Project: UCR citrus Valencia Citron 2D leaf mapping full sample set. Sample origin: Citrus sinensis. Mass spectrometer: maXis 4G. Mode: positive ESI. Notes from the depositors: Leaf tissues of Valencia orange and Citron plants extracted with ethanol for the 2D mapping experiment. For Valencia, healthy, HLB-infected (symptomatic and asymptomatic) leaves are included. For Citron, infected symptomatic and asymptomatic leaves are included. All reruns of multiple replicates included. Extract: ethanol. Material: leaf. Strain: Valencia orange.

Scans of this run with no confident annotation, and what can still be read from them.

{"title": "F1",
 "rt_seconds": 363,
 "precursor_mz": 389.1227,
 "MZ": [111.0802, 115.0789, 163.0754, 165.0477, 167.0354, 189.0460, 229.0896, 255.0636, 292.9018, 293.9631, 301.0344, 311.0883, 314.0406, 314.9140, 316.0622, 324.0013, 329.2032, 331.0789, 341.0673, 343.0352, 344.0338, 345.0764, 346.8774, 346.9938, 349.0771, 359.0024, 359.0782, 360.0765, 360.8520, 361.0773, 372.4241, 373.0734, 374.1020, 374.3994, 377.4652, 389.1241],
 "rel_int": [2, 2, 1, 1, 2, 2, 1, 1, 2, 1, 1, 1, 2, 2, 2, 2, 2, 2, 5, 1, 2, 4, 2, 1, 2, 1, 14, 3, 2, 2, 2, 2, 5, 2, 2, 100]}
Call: Ion formula C20H21O8+; adduct and structure open. A better scan would help confirm this.

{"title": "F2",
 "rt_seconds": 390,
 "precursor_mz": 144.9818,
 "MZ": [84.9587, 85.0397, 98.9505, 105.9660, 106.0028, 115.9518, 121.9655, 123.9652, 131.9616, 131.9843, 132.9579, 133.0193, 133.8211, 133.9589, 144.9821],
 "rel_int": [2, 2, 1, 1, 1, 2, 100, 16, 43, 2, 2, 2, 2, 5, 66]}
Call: Reads as inorganic or metal-containing ion. Confidence 0.80.

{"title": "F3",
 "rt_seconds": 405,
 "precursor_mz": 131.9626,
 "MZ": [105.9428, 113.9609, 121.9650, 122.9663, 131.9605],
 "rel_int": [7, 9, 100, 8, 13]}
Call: Reads as inorganic or metal-containing ion. Confidence 0.80.

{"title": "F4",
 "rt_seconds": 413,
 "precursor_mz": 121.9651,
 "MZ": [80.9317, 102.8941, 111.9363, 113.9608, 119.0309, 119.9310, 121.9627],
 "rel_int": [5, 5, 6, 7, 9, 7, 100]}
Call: Reads as inorganic or metal-containing ion. A better scan would help confirm this. Confidence 0.75.

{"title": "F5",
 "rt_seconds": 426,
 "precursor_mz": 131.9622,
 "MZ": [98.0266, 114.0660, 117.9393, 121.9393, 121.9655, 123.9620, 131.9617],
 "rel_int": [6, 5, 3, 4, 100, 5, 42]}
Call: Likely iron adduct ion: FeC4H5Na+. A better scan would help confirm this. Confidence 0.93.

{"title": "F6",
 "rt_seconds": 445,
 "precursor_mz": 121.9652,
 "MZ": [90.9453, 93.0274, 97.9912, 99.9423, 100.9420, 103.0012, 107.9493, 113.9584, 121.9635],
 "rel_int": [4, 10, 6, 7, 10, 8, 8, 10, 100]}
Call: Reads as inorganic or metal-containing ion. A better scan would help confirm this. Confidence 0.62.

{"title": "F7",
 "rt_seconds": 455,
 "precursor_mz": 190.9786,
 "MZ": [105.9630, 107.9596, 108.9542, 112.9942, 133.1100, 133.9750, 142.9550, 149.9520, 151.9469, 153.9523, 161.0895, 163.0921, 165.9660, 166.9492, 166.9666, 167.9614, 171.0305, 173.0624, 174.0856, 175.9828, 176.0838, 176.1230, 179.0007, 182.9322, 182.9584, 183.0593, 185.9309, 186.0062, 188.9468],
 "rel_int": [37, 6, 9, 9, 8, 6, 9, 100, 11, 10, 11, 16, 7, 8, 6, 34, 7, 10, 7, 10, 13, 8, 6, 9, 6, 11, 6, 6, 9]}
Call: Reads as inorganic or metal-containing ion. A better scan would help confirm this. Confidence 0.78.

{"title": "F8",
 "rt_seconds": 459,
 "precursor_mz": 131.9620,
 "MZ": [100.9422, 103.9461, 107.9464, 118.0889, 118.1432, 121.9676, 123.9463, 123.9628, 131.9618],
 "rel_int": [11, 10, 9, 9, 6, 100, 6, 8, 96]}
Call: Reads as inorganic or metal-containing ion. A better scan would help confirm this. Confidence 0.67.

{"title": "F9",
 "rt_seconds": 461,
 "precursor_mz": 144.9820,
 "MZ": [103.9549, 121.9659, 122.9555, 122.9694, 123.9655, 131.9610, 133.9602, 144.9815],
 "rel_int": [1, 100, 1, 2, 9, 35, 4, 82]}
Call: Reads as inorganic or metal-containing ion. Confidence 0.80.

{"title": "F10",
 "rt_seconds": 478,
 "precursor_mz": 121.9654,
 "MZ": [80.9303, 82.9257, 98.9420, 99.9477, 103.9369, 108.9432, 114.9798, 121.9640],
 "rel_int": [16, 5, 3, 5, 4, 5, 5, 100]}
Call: Reads as inorganic or metal-containing ion. A better scan would help confirm this. Confidence 0.78.

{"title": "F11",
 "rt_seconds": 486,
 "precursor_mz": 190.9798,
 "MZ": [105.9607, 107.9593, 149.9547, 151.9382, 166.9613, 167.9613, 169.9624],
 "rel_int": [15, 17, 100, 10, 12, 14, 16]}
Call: Reads as inorganic or metal-containing ion. Confidence 0.80.

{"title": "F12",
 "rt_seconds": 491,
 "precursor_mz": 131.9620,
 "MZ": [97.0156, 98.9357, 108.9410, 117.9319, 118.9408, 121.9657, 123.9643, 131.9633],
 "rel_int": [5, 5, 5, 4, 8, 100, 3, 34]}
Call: Reads as inorganic or metal-containing ion. A better scan would help confirm this. Confidence 0.72.

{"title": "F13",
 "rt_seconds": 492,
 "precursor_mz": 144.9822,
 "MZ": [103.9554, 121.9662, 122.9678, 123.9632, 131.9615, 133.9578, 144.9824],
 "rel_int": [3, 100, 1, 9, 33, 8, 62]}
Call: Reads as inorganic or metal-containing ion. Confidence 0.80.

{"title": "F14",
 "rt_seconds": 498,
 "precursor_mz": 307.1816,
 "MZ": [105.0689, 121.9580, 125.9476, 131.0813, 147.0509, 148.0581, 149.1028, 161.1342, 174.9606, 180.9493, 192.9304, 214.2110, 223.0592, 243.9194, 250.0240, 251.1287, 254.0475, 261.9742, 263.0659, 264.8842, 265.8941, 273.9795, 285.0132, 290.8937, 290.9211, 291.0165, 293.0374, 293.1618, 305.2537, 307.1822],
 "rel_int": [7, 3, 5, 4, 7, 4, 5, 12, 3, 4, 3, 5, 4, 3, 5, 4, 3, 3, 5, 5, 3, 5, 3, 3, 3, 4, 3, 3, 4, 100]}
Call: Best ion formula, uncertain: C20H23N2O+.

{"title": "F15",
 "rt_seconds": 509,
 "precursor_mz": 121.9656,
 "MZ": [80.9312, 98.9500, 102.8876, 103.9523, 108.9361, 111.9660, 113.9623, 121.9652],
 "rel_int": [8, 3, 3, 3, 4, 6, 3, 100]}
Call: Reads as inorganic or metal-containing ion. Confidence 0.80.

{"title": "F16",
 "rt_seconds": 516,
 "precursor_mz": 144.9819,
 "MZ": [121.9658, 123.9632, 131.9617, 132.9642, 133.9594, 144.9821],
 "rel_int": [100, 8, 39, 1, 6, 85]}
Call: Reads as inorganic or metal-containing ion. Confidence 0.80.
